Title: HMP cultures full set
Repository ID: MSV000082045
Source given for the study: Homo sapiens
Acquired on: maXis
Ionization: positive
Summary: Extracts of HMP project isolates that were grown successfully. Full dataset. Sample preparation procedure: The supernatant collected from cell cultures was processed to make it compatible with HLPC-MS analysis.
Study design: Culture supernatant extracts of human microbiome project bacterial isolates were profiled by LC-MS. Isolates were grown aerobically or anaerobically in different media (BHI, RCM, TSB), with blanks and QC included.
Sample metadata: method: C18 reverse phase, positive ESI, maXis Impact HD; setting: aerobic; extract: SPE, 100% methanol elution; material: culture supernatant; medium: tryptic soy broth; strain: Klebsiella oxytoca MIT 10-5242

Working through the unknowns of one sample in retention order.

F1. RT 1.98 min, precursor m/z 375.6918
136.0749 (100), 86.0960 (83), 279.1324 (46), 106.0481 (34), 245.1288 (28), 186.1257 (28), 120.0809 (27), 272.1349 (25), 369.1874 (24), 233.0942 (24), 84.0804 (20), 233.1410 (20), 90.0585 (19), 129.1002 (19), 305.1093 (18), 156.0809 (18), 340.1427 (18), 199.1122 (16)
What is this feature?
Small ions: 156.0809 C11H10N+, 120.0809 C8H10N+, 86.0960 C5H12N+, 84.0804 C5H10N+. Possible markers: 120.0809 (phenylalanine immonium), 86.0960 (leucine or isoleucine immonium), 84.0804 (lysine or pipecolate immonium).

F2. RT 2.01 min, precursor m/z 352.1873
143.1172 (100, C7H15N2O+), 182.0845 (50, C12H10N2+•), 136.0745 (37, C8H10NO+), 171.1118 (35, C8H15N2O2+), 350.2067 (27), 86.0956 (19, C5H12N+), 144.1266 (18), 165.0546 (12, C9H9O3+), 84.0794 (10, C5H10N+), 185.0912 (7, C8H13N2O3+), 253.1160 (7, C12H17N2O4+ loss of C5H9NO), 148.0574 (6), 75.0542 (6, C2H7N2O+), 118.0839 (5), 245.0939 (5), 87.0999 (5), 266.1239 (5), 224.1128 (5)
What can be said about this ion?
[M+H]+ of C17H25N3O5; a weak lead is Gly-Leu-Tyr, CC(C)CC(NC(=O)CN)C(=O)NC(Cc1ccc(O)cc1)C(=O)O or something close to it.
Ranked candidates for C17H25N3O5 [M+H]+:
- Gly-Leu-Tyr, CC(C)CC(NC(=O)CN)C(=O)NC(Cc1ccc(O)cc1)C(=O)O 0.29
- Gly-Ile-Tyr, CCC(C)C(NC(=O)CN)C(=O)NC(Cc1ccc(O)cc1)C(=O)O 0.16
- none of these 0.55

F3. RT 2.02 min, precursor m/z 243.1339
197.1292 (100, C10H17N2O2+ loss of CH2O2), 86.0965 (86, C5H12N+), 225.1253 (77), 84.0426 (17), 198.1279 (10), 130.0499 (8, C5H8NO3+), 102.0553 (7, C4H8NO2+), 141.0677 (7), 117.0503 (6), 210.0960 (6), 116.0723 (6), 152.1100 (5), 109.0134 (5), 206.0748 (5), 181.0948 (5), 235.1047 (5), 212.0807 (5), 221.0351 (5)
Identity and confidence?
Likely formula C11H18N2O4 ([M+H]+, ion C11H19N2O4+). A better scan would help confirm this.

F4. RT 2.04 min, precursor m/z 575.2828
575.2825 (100, C27H39N6O8+ precursor), 213.1223 (75, C10H17N2O3+), 428.2100 (64), 120.0810 (51, C8H10N+), 217.1313 (49), 331.1636 (39, C18H23N2O4+), 216.1248 (36, C11H14N5+), 245.1276 (35, C14H17N2O2+), 519.2795 (19, C26H39N4O7+ loss of CN2O), 203.1039 (15, C9H11N6+), 297.1878 (12), 246.1397 (11, C19H18+•), 216.0986 (11), 234.1292 (11), 198.1255 (10), 318.1312 (10), 332.1616 (9), 126.0584 (9)
Annotation?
[M+H]+ of C27H38N6O8; a weak lead is NC(=O)CCC(NC(=O)C1CCCN1C(=O)C1CCCN1C(=O)C(N)Cc1ccccc1)C(=O)NC(CO)C(=O)O or something close to it.
Ranked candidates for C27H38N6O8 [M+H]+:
- NC(=O)CCC(NC(=O)C1CCCN1C(=O)C1CCCN1C(=O)C(N)Cc1ccccc1)C(=O)NC(CO)C(=O)O 0.67
- none of these 0.33

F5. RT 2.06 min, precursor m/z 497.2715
230.1141 (100), 127.0859 (16, C6H11N2O+), 155.0804 (12, C7H11N2O2+), 497.2727 (12, C22H37N6O7+ precursor), 231.1161 (12), 268.1628 (5), 240.1693 (4, C12H22N3O2+), 213.0840 (4), 86.0955 (4), 269.1661 (2), 252.1274 (2)
Identity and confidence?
[M+H]+ of C22H36N6O7; a weak lead is CCC(C)C(NC(=O)C1CCCN1C(=O)CN)C(=O)N1CCCC1C(=O)NC(CC(N)=O)C(=O)O or something close to it. Class: Polypeptides.
Ranked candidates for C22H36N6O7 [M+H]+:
- CCC(C)C(NC(=O)C1CCCN1C(=O)CN)C(=O)N1CCCC1C(=O)NC(CC(N)=O)C(=O)O 0.30
- CC(C)CC(NC(=O)C1CCCN1C(=O)CN)C(=O)N1CCCC1C(=O)NC(CC(N)=O)C(=O)O (in silico) 0.10
- none of these 0.60

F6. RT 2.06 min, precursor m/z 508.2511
508.2520 (100, C22H34N7O7+ precursor), 110.0703 (44, C5H8N3+), 227.1134 (18), 419.2033 (15, C19H27N6O5+ loss of C3H7NO2), 391.2090 (13, C18H27N6O4+), 86.0964 (9, C5H12N+), 111.0755 (4), 392.2118 (4), 314.1758 (3), 209.1087 (2), 490.2397 (2, C22H32N7O6+ loss of H2O), 437.2156 (2), 93.0440 (2, C5H5N2+), 83.0581 (2), 279.1367 (2), 420.2065 (2), 197.0909 (1), 228.1173 (1)
Best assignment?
Likely formula C22H33N7O7 ([M+H]+, ion C22H34N7O7+). Class: Polypeptides.
Ranked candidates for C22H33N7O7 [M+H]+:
- CC(C)CC(NC(=O)CNC(=O)C1CCC(=O)N1)C(=O)NC(Cc1cnc[nH]1)C(=O)NC(C)C(=O)O (in silico) 0.12
- CCC(C)C(NC(=O)CNC(=O)C1CCC(=O)N1)C(=O)NC(Cc1cnc[nH]1)C(=O)NC(C)C(=O)O (in silico) 0.07
- none of these 0.81

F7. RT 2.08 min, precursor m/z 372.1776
197.1258 (100), 148.0587 (87), 86.0964 (85, C5H12N+), 84.0445 (53, C4H6NO+), 102.0540 (50, C4H8NO2+), 116.0704 (43, C5H10NO2+), 130.0493 (42, C5H8NO3+), 136.0748 (35, C8H10NO+), 225.1197 (23), 185.1275 (18, C9H17N2O2+), 129.0579 (17, C9H7N+•), 147.0763 (17, C5H11N2O3+), 183.1102 (16), 110.0701 (15, C5H8N3+), 233.1362 (14), 235.1121 (13), 276.1096 (13, C14H16N2O4+•), 229.0889 (13)
What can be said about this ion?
Tentative composition C16H26N3O7+. A better scan would help confirm this.

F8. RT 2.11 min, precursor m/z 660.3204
660.3211 (100, C27H46N7O12+ precursor), 278.1248 (38), 249.0981 (34), 306.1197 (34), 419.2018 (27), 244.1308 (25), 133.0591 (23), 221.1016 (21), 513.2690 (17), 244.0913 (14, C9H14N3O5+), 288.1920 (13), 657.3281 (13), 171.1149 (13), 147.0763 (11, C5H11N2O3+), 391.1462 (11), 130.0498 (10, C5H8NO3+), 276.1183 (10), 176.0790 (10)
What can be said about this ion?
Likely formula C27H45N7O12 ([M+H]+, ion C27H46N7O12+). A better scan would help confirm this.

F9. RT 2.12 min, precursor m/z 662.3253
662.3256 (100), 660.3203 (53), 306.1203 (53), 249.0974 (34), 278.1248 (30, C12H16N5O3+), 419.2014 (29), 244.1283 (25), 221.1031 (19, C10H13N4O2+), 86.0958 (16, C5H12N+), 147.0756 (14, C5H11N2O3+), 133.0598 (13, C4H9N2O3+), 130.0484 (12), 244.0896 (12), 307.1229 (11), 391.2067 (11), 176.0815 (10, C9H10N3O+), 250.0966 (10, C15H12N3O+), 420.2116 (10)
Best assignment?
Tentative composition C29H44N9O9+.

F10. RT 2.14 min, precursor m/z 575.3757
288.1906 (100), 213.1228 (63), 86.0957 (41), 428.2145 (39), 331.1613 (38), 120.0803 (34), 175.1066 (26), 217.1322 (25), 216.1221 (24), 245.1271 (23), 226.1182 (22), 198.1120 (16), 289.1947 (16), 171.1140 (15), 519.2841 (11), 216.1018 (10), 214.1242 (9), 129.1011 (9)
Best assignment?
The ion at 288.1906 would be the monomer if this is a proton-bound dimer. Small ions: 120.0803 C8H10N+, 86.0957 C5H12N+. Possible markers: 120.0803 (phenylalanine immonium), 86.0957 (leucine or isoleucine immonium).

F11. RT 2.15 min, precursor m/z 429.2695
197.1282 (100, C10H17N2O2+), 244.1281 (63, C10H18N3O4+), 330.2021 (47, C15H28N3O5+ loss of C5H9NO), 429.2700 (44, C20H37N4O6+ precursor), 86.0952 (40, C5H12N+), 169.1344 (32), 155.1154 (26), 183.1116 (24, C9H15N2O2+), 133.0595 (22, C4H9N2O3+), 296.1976 (20), 198.1332 (18), 315.1654 (15, C13H23N4O5+), 232.1285 (15, C9H18N3O4+), 233.1542 (14, C15H21O2+), 310.2136 (13), 183.1503 (13), 141.1382 (12, C8H17N2+), 147.0745 (12)
Best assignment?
Tentative composition C20H37N4O6+.

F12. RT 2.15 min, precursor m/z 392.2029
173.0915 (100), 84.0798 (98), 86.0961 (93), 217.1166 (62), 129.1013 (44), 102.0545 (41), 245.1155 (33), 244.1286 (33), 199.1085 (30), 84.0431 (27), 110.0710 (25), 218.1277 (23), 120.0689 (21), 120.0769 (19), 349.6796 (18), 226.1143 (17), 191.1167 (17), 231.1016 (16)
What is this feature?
Small ions: 102.0545 C4H8NO2+, 86.0961 C5H12N+, 84.0798 C5H10N+. Possible markers: 86.0961 (leucine or isoleucine immonium), 84.0798 (lysine or pipecolate immonium). Ranked ion formulas (unconfirmed): C16H30N3O8+ (92% of fragment height).

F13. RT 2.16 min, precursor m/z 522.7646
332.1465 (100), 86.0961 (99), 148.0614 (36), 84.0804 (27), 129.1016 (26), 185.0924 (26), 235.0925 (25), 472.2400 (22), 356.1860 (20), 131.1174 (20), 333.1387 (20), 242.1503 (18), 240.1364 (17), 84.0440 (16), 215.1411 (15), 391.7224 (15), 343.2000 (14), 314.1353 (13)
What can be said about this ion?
Small ions: 86.0961 C5H12N+, 84.0804 C5H10N+, 84.0440 C4H6NO+. Possible markers: 86.0961 (leucine or isoleucine immonium), 84.0804 (lysine or pipecolate immonium), 84.0440 (glutamate or glutamine fragment).

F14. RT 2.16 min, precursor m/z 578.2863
229.1545 (100, C11H21N2O3+), 314.1714 (77), 350.1379 (73, C13H24N3O6S+), 120.0478 (64, C4H10NOS+), 575.2822 (62), 376.1887 (59, C16H30N3O5S+), 578.2845 (45, C24H44N5O9S+ precursor), 428.2146 (40), 576.2944 (39), 148.0431 (37, C5H10NO2S+), 110.0715 (33, C5H8N3+), 332.1293 (33), 331.1621 (29), 217.1216 (27, C14H17O2+), 419.7179 (24), 120.0804 (24, C8H10N+), 185.0920 (23, C8H13N2O3+), 245.1293 (23)
What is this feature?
Likely formula C24H43N5O9S ([M+H]+, ion C24H44N5O9S+).
Ranked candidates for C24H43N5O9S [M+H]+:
- CC(C)CC(NC(=O)C1CCCN1C(=O)C(CCS(C)=O)NC(=O)C(NC(=O)C(N)C(C)O)C(C)O)C(=O)O (in silico) 0.07
- CCC(C)C(NC(=O)C1CCCN1C(=O)C(CCS(C)=O)NC(=O)C(NC(=O)C(N)C(C)O)C(C)O)C(=O)O (in silico) 0.03
- none of these 0.90

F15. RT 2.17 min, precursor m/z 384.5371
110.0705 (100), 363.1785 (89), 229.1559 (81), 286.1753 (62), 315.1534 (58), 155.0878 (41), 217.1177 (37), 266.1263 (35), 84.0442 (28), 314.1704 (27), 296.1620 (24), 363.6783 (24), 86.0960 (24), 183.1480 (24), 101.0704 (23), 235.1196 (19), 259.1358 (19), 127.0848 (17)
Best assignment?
Small ions: 101.0704 C4H9N2O+, 86.0960 C5H12N+, 84.0442 C4H6NO+. Possible markers: 86.0960 (leucine or isoleucine immonium), 84.0442 (glutamate or glutamine fragment).

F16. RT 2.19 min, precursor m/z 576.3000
314.1707 (100, C14H24N3O5+), 576.2944 (45, C28H42N5O8+ precursor), 217.1199 (43, C12H15N3O+•), 428.2145 (39), 331.1613 (38, C13H23N4O6+), 245.1280 (38, C14H17N2O2+), 213.1219 (37, C10H17N2O3+), 419.7201 (36), 110.0700 (33, C5H8N3+), 120.0811 (32, C8H10N+), 266.1248 (25, C11H16N5O3+), 155.0914 (23, C6H11N4O+), 468.2443 (22), 235.1174 (20), 229.1548 (19, C11H21N2O3+), 315.1696 (19, C18H23N2O3+), 350.1393 (14), 363.1781 (14, C20H27O6+)
Identity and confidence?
Tentative composition C28H42N5O8+. A better scan would help confirm this.

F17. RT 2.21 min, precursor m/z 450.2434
366.2019 (100, C18H28N3O5+ loss of CH8O4), 396.2119 (72, C19H30N3O6+ loss of 3 H2O), 378.2004 (65, C19H28N3O5+ loss of H8O4), 230.1383 (65, C11H20NO4+), 432.2349 (38, C19H34N3O8+ loss of H2O), 253.1167 (27), 86.0968 (23, C5H12N+), 212.1261 (20, C11H18NO3+), 367.2057 (20), 379.2048 (15), 414.2266 (14), 164.1058 (13, C10H14NO+), 261.1223 (13), 120.0798 (11, C8H10N+), 315.1536 (10, C14H23N2O6+), 175.1084 (9, C7H15N2O3+), 207.1160 (9, C16H15+), 288.1900 (8, C13H26N3O4+)
What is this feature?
Tentative composition C19H36N3O9+.
Ranked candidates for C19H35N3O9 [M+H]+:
- CC(C)CC(NCC(=O)C(O)C(O)C(O)CO)C(=O)NCC(=O)NC(C(=O)O)C(C)C (in silico) 0.06
- CCC(C)C(NCC(=O)C(O)C(O)C(O)CO)C(=O)NCC(=O)NC(C(=O)O)C(C)C (in silico) 0.04
- none of these 0.90

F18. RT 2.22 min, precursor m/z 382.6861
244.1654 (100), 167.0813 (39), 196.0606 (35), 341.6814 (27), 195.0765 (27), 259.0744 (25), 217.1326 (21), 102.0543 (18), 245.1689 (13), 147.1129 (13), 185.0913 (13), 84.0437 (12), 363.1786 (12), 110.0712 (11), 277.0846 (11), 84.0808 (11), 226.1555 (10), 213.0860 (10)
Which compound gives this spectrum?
Small ions: 102.0543 C4H8NO2+, 84.0808 C5H10N+, 84.0437 C4H6NO+.

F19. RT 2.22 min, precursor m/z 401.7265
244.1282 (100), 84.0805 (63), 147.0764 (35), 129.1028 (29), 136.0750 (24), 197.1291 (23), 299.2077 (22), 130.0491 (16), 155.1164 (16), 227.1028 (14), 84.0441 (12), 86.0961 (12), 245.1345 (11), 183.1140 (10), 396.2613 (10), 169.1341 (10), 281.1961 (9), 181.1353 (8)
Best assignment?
Small ions: 169.1341 C9H17N2O+, 130.0491 C5H8NO3+, 129.1028 C6H13N2O+, 86.0961 C5H12N+, 84.0805 C5H10N+, 84.0441 C4H6NO+. Possible markers: 84.0805 (lysine or pipecolate immonium).

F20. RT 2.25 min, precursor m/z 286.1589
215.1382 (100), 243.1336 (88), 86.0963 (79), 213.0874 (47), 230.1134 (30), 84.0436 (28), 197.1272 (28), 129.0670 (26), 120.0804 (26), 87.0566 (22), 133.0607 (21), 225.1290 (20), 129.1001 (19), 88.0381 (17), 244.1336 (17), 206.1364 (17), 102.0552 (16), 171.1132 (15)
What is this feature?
Small ions: 120.0804 C8H10N+, 102.0552 C4H8NO2+, 88.0381 C3H6NO2+, 86.0963 C5H12N+. Possible markers: 120.0804 (phenylalanine immonium), 86.0963 (leucine or isoleucine immonium).

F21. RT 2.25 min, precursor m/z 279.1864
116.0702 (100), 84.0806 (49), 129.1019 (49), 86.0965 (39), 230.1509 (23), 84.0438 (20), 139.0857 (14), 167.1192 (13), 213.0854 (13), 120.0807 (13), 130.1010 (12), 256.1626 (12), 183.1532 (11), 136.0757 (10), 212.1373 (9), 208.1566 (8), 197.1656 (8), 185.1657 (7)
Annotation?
Tentative composition C19H23N2+. A better scan would help confirm this. Some main peaks are unassigned, so the spectrum may be mixed.

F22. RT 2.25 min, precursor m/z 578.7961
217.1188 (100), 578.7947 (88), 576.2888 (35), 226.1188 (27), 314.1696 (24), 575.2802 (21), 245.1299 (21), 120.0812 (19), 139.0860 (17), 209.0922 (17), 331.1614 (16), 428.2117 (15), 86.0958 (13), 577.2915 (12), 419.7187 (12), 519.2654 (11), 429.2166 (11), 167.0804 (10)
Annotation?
Small ions: 120.0812 C8H10N+, 86.0958 C5H12N+. Possible markers: 120.0812 (phenylalanine immonium).

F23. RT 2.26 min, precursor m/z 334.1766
86.0959 (100, C5H12N+), 219.1340 (92, C9H19N2O4+), 187.1444 (65, C9H19N2O2+), 263.1395 (54, C14H19N2O3+ loss of C3H5NO), 215.1394 (54, C10H19N2O3+), 141.1015 (21, C7H13N2O+), 169.0972 (15, C8H13N2O2+), 334.1775 (14, C17H24N3O4+ precursor), 220.1383 (10), 142.1219 (10, C8H16NO+), 173.1282 (9, C8H17N2O2+), 118.0879 (8), 216.1408 (8), 201.1225 (8, C9H17N2O3+), 197.1288 (7, C10H17N2O2+), 314.2042 (6), 120.0795 (6, C8H10N+), 188.1461 (6)
Annotation?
[M+H]+ of C17H23N3O4; probably Ala-Pro-Phe, CC(N)C(=O)N1CCCC1C(=O)NC(Cc1ccccc1)C(=O)O or a near isomer.
Ranked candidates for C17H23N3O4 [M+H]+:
- Ala-Pro-Phe, CC(N)C(=O)N1CCCC1C(=O)NC(Cc1ccccc1)C(=O)O 0.70
- none of these 0.30

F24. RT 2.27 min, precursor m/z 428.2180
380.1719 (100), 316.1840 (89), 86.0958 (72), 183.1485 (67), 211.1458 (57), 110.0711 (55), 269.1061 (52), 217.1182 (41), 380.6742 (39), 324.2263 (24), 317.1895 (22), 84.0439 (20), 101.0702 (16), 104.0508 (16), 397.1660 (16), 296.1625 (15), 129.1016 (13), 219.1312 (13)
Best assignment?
Small ions: 101.0702 C4H9N2O+, 86.0958 C5H12N+, 84.0439 C4H6NO+. Possible markers: 86.0958 (leucine or isoleucine immonium), 84.0439 (glutamate or glutamine fragment).

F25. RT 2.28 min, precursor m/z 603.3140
603.3137 (100, C29H43N6O8+ precursor), 244.1296 (72), 147.0763 (17, C5H11N2O3+), 197.1283 (11, C10H17N2O2+), 136.0745 (10, C8H10NO+), 169.1323 (10, C9H17N2O+), 245.1310 (10), 407.1943 (10), 130.0508 (7), 504.2459 (6, C24H34N5O7+ loss of C5H9NO), 360.1922 (6), 233.1288 (5, C13H17N2O2+), 227.1022 (3), 457.2418 (3), 261.1223 (2), 408.1958 (2), 332.1446 (2), 505.2517 (2)
Annotation?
[M+H]+ of C29H42N6O8; probably CC(C)C(N)C(=O)N1CCCC1C(=O)NC(Cc1ccc(O)cc1)C(=O)N1CCCC1C(=O)NC(CCC(N)=O)C(=O)O or a near isomer. Class: Polypeptides.
Ranked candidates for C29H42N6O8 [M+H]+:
- CC(C)C(N)C(=O)N1CCCC1C(=O)NC(Cc1ccc(O)cc1)C(=O)N1CCCC1C(=O)NC(CCC(N)=O)C(=O)O 0.76
- none of these 0.24
